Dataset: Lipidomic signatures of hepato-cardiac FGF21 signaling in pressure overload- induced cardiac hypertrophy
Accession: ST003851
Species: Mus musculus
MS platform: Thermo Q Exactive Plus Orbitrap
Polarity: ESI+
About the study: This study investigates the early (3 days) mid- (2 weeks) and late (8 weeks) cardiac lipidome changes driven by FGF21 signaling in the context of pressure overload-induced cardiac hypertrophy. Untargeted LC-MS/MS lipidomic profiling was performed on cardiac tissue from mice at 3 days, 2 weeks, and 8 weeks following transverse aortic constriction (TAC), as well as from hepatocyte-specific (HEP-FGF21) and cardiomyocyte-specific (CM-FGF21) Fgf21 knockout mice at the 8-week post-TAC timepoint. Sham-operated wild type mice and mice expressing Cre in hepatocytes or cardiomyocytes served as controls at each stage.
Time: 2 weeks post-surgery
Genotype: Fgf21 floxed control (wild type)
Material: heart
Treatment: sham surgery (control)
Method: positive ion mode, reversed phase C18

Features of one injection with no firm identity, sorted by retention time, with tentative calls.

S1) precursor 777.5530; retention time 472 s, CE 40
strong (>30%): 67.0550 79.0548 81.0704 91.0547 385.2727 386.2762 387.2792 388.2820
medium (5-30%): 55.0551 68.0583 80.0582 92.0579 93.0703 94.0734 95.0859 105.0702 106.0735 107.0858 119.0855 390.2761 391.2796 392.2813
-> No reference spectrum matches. Formula: undetermined. Low-mass fragments fit 119.0855 C9H11+, 107.0858 C8H11+, 105.0702 C8H9+, 95.0859 C7H11+, 93.0703 C7H9+, 91.0547 C7H7+, 81.0704 C6H9+, 79.0548 C6H7+, 67.0550 C5H7+, 55.0551 C4H7+. Possible markers: 91.0547 (benzyl or tropylium).

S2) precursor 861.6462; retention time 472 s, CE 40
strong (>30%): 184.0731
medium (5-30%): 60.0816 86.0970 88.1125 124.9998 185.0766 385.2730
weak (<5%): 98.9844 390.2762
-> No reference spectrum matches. Formula: undetermined. Low-mass fragments fit 88.1125 C5H14N+, 86.0970 C5H12N+, 60.0816 C3H10N+. The spectrum may be mixed.

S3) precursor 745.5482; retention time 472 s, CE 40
strong (>30%): 67.0550 [C5H7+] 81.0704 [C6H9+] 184.0730 [C5H15NO4P+] 604.5283
medium (5-30%): 55.0551 [C4H7+] 57.0708 [C4H9+] 68.0584 69.0707 [C5H9+] 79.0548 [C6H7+] 82.0738 83.0861 [C6H11+] 86.0968 [C5H12N+] 93.0703 [C7H9+] 95.0858 [C7H11+] 96.0895 109.1015 [C8H13+] 121.1015 [C9H13+] 124.9998 [C2H6O4P+] 185.0768 186.0772 602.5218 603.5245
-> Best ion formula, uncertain: C40H78N2O8P+.
